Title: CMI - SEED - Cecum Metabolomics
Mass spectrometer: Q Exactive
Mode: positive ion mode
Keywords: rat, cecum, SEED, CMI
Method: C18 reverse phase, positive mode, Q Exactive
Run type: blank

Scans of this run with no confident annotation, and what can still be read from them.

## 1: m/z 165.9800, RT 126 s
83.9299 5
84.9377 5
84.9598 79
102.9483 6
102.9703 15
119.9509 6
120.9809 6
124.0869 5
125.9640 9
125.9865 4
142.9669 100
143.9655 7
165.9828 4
Reads as inorganic or metal-containing ion.

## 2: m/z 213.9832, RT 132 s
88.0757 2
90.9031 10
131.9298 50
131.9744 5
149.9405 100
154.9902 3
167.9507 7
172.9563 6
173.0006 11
Reads as inorganic or metal-containing ion.

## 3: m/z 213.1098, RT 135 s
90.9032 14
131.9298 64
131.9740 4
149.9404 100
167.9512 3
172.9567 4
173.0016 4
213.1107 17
Reads as inorganic or metal-containing ion.

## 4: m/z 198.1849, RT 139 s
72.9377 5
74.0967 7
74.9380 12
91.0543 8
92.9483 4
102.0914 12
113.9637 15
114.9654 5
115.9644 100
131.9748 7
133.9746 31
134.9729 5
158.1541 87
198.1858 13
Best ion formula, uncertain: C12H24NO+. A better scan would help confirm this. Some main peaks are unassigned, so the spectrum may be mixed.

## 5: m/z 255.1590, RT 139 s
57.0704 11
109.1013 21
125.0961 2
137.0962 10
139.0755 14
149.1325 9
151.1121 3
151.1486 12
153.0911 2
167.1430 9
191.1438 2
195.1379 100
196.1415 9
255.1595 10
C14H23O4+; most likely C14H22O4 as [M+H]+. No structure assigned.
Peak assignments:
255.1595 = precursor
195.1379 = C12H19O2+ (C2H4O2 lost)
167.1430 = C11H19O+ (C3H4O3 lost)
151.1486 = C11H19+
149.1325 = C11H17+
139.0755 = C8H11O2+
137.0962 = C9H13O+
109.1013 = C8H13+
57.0704 = C4H9+

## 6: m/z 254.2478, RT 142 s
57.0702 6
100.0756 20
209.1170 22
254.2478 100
The ion is C16H32NO+.
Peak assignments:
254.2478 = precursor
100.0756 = C5H10NO+
57.0702 = C4H9+

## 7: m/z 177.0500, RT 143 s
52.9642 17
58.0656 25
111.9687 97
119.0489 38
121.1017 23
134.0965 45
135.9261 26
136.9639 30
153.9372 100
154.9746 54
Not annotated.

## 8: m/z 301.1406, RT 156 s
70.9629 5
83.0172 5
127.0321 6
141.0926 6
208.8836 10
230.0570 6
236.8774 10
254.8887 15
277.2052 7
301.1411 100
The ion is C16H22NaO4+. A better scan would help confirm this.

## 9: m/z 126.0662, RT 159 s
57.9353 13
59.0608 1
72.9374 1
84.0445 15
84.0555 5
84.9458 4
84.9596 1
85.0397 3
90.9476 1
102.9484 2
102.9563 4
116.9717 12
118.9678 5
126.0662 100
C5H8N3O+; most likely C5H7N3O as [M+H]+. No structure assigned.

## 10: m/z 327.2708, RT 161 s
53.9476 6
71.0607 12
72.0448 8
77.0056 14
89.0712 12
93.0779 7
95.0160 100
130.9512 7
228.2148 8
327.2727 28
Unknown.

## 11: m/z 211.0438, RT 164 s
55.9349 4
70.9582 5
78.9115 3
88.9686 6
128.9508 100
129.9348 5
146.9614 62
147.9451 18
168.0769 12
Reads as inorganic or metal-containing ion.

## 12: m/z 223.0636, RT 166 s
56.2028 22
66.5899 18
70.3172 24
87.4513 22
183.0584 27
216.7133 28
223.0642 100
Reads as inorganic or metal-containing ion. A better scan would help confirm this.

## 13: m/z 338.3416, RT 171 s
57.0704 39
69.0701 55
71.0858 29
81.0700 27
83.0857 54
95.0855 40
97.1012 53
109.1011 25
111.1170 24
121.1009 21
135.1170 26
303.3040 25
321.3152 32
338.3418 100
C22H44NO+; most likely C22H43NO as [M+H]+. No structure assigned. Likely class: Fatty Acyls.
Peak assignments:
338.3418 = precursor
321.3152 = C22H41O+ (NH3 lost)
303.3040 = C22H39+ (H2O + NH3 lost)
135.1170 = C10H15+
121.1009 = C9H13+
111.1170 = C8H15+
109.1011 = C8H13+
97.1012 = C7H13+
95.0855 = C7H11+
83.0857 = C6H11+
81.0700 = C6H9+
71.0858 = C5H11+
69.0701 = C5H9+
57.0704 = C4H9+

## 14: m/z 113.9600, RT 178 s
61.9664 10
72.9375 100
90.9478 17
Reads as inorganic or metal-containing ion. A better scan would help confirm this.

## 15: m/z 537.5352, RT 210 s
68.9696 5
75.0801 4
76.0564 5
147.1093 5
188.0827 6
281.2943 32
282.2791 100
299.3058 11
[M+H]+ of C34H68N2O2; a weak lead is N-[2-(hexadecanoylamino)ethyl]hexadecanamide, CCCCCCCCCCCCCCCC(=O)NCCNC(=O)CCCCCCCCCCCCCCC or something close to it.
Peak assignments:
299.3058 = C18H39N2O+
282.2791 = C18H36NO+
281.2943 = C18H37N2+
75.0801 = C4H11O+
Structure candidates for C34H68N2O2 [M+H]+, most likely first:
N-[2-(hexadecanoylamino)ethyl]hexadecanamide, CCCCCCCCCCCCCCCC(=O)NCCNC(=O)CCCCCCCCCCCCCCC: 0.42
2-hexyl-N-[2-(2-hexyldecanoylamino)ethyl]decanamide, CCCCCCCCC(CCCCCC)C(=O)NCCNC(=O)C(CCCCCC)CCCCCCCC: 0.04
other: 0.54

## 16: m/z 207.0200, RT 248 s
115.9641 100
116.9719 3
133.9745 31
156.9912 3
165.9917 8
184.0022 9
Reads as inorganic or metal-containing ion. A better scan would help confirm this.

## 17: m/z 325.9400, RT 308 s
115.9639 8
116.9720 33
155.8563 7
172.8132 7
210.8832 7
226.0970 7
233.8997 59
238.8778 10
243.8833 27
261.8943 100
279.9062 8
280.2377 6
Reads as inorganic or metal-containing ion.

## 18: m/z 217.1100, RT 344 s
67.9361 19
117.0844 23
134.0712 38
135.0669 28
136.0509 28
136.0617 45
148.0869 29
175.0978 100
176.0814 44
No annotation.

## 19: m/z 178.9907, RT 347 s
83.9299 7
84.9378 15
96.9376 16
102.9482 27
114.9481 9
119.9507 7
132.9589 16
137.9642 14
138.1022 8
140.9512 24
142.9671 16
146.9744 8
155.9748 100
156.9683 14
Reads as inorganic or metal-containing ion.

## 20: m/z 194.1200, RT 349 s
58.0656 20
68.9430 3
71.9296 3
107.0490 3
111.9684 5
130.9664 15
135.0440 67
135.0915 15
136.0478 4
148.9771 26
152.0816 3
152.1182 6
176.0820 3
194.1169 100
Unknown.

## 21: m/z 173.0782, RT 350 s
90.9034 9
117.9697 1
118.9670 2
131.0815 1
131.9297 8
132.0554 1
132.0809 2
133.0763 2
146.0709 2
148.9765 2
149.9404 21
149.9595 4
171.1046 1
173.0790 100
Reads as inorganic or metal-containing ion.

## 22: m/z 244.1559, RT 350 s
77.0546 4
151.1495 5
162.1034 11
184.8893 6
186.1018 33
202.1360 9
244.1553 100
C13H18N5+; most likely C13H17N5 as [M+H]+. No structure assigned. A better scan would help confirm this.
Peak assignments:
244.1553 = precursor
186.1018 = C11H12N3+ (C2H6N2 lost)
162.1034 = C9H12N3+ (C4H6N2 lost)

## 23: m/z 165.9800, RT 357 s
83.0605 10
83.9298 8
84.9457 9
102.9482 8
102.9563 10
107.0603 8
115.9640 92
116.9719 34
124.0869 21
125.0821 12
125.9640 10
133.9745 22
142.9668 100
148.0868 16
Reads as inorganic or metal-containing ion.

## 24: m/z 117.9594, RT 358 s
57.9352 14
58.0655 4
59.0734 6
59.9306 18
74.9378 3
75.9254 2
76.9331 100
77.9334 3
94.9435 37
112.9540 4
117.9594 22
Reads as inorganic or metal-containing ion.

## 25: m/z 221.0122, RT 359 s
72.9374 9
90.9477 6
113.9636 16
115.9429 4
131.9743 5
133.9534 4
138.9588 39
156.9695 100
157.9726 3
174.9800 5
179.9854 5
Reads as inorganic or metal-containing ion.

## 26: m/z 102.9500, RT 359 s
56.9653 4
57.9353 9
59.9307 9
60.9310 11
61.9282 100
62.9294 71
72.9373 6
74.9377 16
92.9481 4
Reads as inorganic or metal-containing ion.

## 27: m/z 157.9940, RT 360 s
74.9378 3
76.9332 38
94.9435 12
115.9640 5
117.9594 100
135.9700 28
Reads as inorganic or metal-containing ion.

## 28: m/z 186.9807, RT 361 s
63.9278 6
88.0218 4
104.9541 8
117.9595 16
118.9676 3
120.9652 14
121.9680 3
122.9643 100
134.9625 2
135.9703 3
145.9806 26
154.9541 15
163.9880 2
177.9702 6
Reads as inorganic or metal-containing ion.

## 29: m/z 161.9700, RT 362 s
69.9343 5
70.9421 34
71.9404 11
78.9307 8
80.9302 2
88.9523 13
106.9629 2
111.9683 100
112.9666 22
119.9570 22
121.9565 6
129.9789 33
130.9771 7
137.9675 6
Reads as inorganic or metal-containing ion.
